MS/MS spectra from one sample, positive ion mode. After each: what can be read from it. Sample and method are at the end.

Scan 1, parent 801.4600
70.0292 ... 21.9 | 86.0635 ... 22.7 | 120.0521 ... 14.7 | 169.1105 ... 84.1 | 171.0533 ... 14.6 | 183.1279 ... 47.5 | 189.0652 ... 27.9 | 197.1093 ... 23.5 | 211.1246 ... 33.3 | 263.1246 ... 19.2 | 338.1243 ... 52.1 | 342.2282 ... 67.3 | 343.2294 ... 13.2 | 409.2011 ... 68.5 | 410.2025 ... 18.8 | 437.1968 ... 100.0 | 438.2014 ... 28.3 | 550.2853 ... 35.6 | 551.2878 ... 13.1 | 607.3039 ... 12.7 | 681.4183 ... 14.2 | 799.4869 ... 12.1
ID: By mass alone: 70.0292 C3H4NO+. Retention time: 3.7 min.

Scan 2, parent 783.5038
97.0705 ... 3.4 | 109.0705 ... 5.4 | 123.0897 ... 3.0 | 184.0534 ... 4.2 | 194.9796 ... 6.4 | 299.2485 ... 4.4 | 523.4703 ... 100.0 [C33H63O4+] | 524.4732 ... 37.3 | 525.4798 ... 10.0 | 593.5524 ... 3.8
ID: A weak lead: PI 30:0, C39H75O13P, [M+H]+. Estimated probability 0.60. Retention time: 6.5 min.

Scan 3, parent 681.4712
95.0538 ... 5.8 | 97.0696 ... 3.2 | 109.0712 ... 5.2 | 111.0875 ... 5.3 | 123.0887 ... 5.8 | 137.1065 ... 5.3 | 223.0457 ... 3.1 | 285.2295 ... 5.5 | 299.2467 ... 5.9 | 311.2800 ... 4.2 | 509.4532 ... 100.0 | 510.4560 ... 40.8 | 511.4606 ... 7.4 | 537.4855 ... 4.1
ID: Composition C35H70O10P+; not identified further. Retention time: 6.9 min.

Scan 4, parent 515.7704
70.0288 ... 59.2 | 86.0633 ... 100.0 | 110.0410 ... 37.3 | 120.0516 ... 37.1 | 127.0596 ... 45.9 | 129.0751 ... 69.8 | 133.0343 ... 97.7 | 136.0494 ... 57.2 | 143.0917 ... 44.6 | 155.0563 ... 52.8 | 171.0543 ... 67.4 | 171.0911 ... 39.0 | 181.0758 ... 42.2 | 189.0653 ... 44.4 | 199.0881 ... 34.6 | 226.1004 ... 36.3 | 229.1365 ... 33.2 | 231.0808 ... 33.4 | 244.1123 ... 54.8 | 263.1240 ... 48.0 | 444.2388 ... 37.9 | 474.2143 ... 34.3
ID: By mass alone: 171.0911 C11H11N2+, 70.0288 C3H4NO+. Retention time: 2.8 min.

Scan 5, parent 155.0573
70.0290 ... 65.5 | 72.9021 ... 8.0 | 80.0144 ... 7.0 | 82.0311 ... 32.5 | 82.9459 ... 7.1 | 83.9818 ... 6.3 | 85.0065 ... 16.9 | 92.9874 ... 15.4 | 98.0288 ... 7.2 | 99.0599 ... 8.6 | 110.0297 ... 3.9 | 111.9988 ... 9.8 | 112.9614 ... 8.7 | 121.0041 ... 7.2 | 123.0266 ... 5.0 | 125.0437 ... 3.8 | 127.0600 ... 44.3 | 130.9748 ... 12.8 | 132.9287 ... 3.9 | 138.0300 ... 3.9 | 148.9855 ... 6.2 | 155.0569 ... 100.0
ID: By mass alone: 138.0300 C5H4N3O2+, 70.0290 C3H4NO+. Retention time: 0.4 min.

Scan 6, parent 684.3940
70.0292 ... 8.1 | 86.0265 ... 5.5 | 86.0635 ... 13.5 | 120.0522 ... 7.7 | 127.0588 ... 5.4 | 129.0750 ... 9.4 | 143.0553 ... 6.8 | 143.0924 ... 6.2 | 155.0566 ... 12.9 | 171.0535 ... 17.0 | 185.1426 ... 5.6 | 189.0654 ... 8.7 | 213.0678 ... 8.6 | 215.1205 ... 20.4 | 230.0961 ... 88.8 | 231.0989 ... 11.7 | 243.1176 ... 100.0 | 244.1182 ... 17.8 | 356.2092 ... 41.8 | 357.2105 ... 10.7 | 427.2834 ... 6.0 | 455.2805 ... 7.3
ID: By mass alone: 143.0924 C5H11N4O+, 70.0292 C3H4NO+. Retention time: 2.9 min.

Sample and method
Sample origin: Staphylococcus sp.
Mass spectrometer: impact HD
Setting: human skin isolate
Medium: TSB
Extract: SPE HLB, 100% MeOH elution
Material: culture extract of skin isolate
Project: Human Skin Microbiome Isolates
